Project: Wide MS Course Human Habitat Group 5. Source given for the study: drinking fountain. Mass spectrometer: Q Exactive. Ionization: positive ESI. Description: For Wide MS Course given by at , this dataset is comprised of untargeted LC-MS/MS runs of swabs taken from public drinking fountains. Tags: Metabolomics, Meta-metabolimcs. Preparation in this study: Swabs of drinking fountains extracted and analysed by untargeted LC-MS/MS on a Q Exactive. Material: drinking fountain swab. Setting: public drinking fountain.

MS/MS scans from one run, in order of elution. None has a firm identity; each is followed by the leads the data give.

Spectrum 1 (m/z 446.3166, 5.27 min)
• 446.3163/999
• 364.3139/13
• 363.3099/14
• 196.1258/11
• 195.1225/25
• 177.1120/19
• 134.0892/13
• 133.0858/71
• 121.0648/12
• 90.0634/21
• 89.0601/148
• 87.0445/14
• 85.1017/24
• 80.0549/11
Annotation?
By mass alone: 121.0648 C8H9O+, 89.0601 C4H9O2+, 87.0445 C4H7O2+, 85.1017 C6H13+. Commonly read as 89.0601 (polyethylene glycol unit), though other structures fit.

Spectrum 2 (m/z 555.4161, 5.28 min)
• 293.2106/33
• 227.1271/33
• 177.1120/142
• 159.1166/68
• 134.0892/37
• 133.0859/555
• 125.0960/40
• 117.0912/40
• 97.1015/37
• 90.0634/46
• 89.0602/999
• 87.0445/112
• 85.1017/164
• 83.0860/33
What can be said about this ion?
By mass alone: 159.1166 C12H15+, 89.0602 C4H9O2+, 87.0445 C4H7O2+, 85.1017 C6H13+. Commonly read as 89.0602 (polyethylene glycol unit), though other structures fit.

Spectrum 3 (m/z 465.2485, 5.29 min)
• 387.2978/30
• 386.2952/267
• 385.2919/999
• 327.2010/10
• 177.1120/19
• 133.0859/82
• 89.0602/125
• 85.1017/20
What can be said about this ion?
Ion C20H42NaO8S+, likely [M+Na]+ of C20H42O8S; structure open.
Ranked candidates for C20H42O8S [M+Na]+: 23% CCCCCCCCCCCCOCCOCCOCCOCCOS(=O)(=O)O; 77% none of these
Peak assignments: m/z 385.2919 C20H42NaO5+ (loss of SO3); m/z 89.0602 C4H9O2+

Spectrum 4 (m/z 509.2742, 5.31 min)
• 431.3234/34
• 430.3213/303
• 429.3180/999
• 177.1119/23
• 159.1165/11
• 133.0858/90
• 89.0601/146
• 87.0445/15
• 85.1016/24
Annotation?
[M+Na]+ of C22H46O9S; a weak lead is C12-alkyl-5-ethoxy-sulfate, CCCCCCCCCCCCOCCOCCOCCOCCOCCOS(=O)(=O)O or something close to it. Class: Organic sulfuric acids and derivatives.
Ranked candidates for C22H46O9S [M+Na]+: 67% C12-alkyl-5-ethoxy-sulfate, CCCCCCCCCCCCOCCOCCOCCOCCOCCOS(=O)(=O)O; 33% none of these
Peak assignments: m/z 429.3180 C22H46NaO6+ (loss of SO3); m/z 89.0601 C4H9O2+

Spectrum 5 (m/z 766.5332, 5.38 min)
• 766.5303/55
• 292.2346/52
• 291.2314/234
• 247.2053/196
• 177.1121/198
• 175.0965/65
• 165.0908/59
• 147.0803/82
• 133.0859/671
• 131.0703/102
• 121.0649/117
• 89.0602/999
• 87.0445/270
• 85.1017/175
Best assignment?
[M+NH4]+ of C39H72O13; a weak lead is CCCCCCCCCc1ccc(OCCOCCOCCOCCOCCOCCOCCOCCOCCOCCOCCOCCO)cc1 or something close to it.
Ranked candidates for C39H72O13 [M+NH4]+: 33% CCCCCCCCCc1ccc(OCCOCCOCCOCCOCCOCCOCCOCCOCCOCCOCCOCCO)cc1; 4% CCCCCCC(C)(C)c1ccc(OCCOCCOCCOCCOCCOCCOCCOCCOCCOCCOCCOCCO)cc1; 63% none of these
Peak assignments: m/z 766.5303 precursor; m/z 291.2314 C19H31O2+; m/z 247.2053 C17H27O+; m/z 175.0965 C8H15O4+; m/z 165.0908 C10H13O2+; m/z 147.0803 C10H11O+; m/z 131.0703 C6H11O3+; m/z 121.0649 C8H9O+; m/z 89.0602 C4H9O2+; m/z 87.0445 C4H7O2+; m/z 85.1017 C6H13+

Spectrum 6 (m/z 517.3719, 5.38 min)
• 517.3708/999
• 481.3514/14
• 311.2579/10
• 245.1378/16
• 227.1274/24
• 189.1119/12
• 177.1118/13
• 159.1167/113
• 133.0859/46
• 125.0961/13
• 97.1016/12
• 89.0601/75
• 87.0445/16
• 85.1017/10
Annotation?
Ion C26H54NaO8+, likely [M+Na]+ of C26H54O8; structure open. Class: Organooxygen compounds. Another ion of the same compound would help confirm this.
Peak assignments: m/z 517.3708 precursor; m/z 245.1378 C12H21O5+; m/z 227.1274 C12H19O4+; m/z 189.1119 C9H17O4+; m/z 159.1167 C12H15+; m/z 125.0961 C8H13O+; m/z 97.1016 C7H13+; m/z 89.0601 C4H9O2+; m/z 87.0445 C4H7O2+; m/z 85.1017 C6H13+

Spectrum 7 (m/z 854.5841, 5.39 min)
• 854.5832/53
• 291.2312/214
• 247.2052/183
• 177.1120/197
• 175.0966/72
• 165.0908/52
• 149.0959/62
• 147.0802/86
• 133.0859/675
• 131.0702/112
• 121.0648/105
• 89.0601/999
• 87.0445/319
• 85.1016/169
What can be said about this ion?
[M+NH4]+ of C43H80O15; a weak lead is CCCCCCCCCc1ccc(OCCOCCOCCOCCOCCOCCOCCOCCOCCOCCOCCOCCOCCOCCO)cc1 or something close to it. Class: Phenol ethers.
Ranked candidates for C43H80O15 [M+NH4]+: 33% CCCCCCCCCc1ccc(OCCOCCOCCOCCOCCOCCOCCOCCOCCOCCOCCOCCOCCOCCO)cc1; 6% CCC(C)CCC(CC)c1ccc(OCCOCCOCCOCCOCCOCCOCCOCCOCCOCCOCCOCCOCCOCCO)cc1; 4% CCCCCCC(C)(C)c1ccc(OCCOCCOCCOCCOCCOCCOCCOCCOCCOCCOCCOCCOCCOCCO)cc1; 57% none of these
Peak assignments: m/z 854.5832 precursor; m/z 291.2312 C19H31O2+; m/z 247.2052 C17H27O+; m/z 175.0966 C8H15O4+; m/z 165.0908 C10H13O2+; m/z 149.0959 C10H13O+; m/z 147.0802 C10H11O+; m/z 131.0702 C6H11O3+; m/z 121.0648 C8H9O+; m/z 89.0601 C4H9O2+; m/z 87.0445 C4H7O2+; m/z 85.1016 C6H13+

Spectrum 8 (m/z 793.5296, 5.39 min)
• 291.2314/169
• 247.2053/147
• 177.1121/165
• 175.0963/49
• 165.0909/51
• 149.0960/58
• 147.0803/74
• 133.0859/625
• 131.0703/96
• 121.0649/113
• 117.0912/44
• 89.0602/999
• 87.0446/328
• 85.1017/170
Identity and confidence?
[M+H]+ of C41H76O14; a weak lead is CCCCCCCCCc1ccc(OCCOCCOCCOCCOCCOCCOCCOCCOCCOCCOCCOCCOCCO)cc1 or something close to it. Class: Phenol ethers.
Ranked candidates for C41H76O14 [M+H]+: 31% CCCCCCCCCc1ccc(OCCOCCOCCOCCOCCOCCOCCOCCOCCOCCOCCOCCOCCO)cc1; 5% CCC(C)CCC(CC)c1ccc(OCCOCCOCCOCCOCCOCCOCCOCCOCCOCCOCCOCCOCCO)cc1; 3% CCCCCCC(C)(C)c1ccc(OCCOCCOCCOCCOCCOCCOCCOCCOCCOCCOCCOCCOCCO)cc1; 61% none of these
Peak assignments: m/z 291.2314 C19H31O2+; m/z 247.2053 C17H27O+; m/z 175.0963 C8H15O4+; m/z 165.0909 C10H13O2+; m/z 149.0960 C10H13O+; m/z 147.0803 C10H11O+; m/z 131.0703 C6H11O3+; m/z 121.0649 C8H9O+; m/z 117.0912 C6H13O2+; m/z 89.0602 C4H9O2+; m/z 87.0446 C4H7O2+; m/z 85.1017 C6H13+
